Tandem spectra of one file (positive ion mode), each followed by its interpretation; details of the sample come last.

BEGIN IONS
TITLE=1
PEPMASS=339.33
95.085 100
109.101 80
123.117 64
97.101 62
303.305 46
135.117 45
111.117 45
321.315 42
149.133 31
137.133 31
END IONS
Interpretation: Low-mass fragments fit 135.117 C10H15+, 123.117 C9H15+, 109.101 C8H13+, 97.101 C7H13+, 95.085 C7H11+. Eluted at 28.8 min.

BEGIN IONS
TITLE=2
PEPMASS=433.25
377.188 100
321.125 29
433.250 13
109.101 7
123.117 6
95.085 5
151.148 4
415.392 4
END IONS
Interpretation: Low-mass fragments fit 123.117 C9H15+, 109.101 C8H13+. Eluted at 32.1 min.

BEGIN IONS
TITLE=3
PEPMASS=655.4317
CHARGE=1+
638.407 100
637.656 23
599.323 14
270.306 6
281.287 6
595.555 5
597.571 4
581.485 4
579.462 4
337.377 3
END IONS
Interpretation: Not annotated. Eluted at 32.3 min.

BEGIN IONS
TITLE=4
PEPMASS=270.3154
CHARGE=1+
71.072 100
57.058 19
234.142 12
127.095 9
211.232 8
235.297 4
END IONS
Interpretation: No annotation. Eluted at 32.9 min.

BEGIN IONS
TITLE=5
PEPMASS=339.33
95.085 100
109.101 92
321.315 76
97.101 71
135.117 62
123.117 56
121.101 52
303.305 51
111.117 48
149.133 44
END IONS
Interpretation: Low-mass fragments fit 135.117 C10H15+, 123.117 C9H15+, 109.101 C8H13+, 97.101 C7H13+, 95.085 C7H11+. Eluted at 33.1 min.

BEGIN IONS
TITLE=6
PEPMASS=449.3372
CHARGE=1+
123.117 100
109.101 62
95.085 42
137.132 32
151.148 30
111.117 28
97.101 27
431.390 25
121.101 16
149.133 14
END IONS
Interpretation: Low-mass fragments fit 151.148 C11H19+, 137.132 C10H17+, 123.117 C9H15+, 109.101 C8H13+, 95.085 C7H11+. Eluted at 33.4 min.

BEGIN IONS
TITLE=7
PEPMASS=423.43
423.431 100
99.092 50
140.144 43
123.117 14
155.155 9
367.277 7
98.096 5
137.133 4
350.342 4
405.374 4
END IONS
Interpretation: Low-mass fragments fit 155.155 C9H19N2+, 140.144 C9H18N+, 123.117 C9H15+, 99.092 C5H11N2+, 98.096 C6H12N+. Eluted at 35.8 min.

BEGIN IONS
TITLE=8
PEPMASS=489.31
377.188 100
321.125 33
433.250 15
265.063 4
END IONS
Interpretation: Not annotated. Eluted at 36.7 min.

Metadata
Sample origin: Homo sapiens
Instrument: LTQ Orbitrap Velos
Study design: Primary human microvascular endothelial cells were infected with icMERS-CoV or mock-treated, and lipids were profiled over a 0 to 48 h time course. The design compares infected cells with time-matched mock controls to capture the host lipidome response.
Time: 36 h
Treatment: mock infection
Extract: MPLEx chloroform phase (lipids)
Method: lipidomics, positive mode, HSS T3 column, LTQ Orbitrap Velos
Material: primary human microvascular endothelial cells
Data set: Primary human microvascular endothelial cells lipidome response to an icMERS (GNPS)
Tags: omics, lipidomics, MERS-CoV
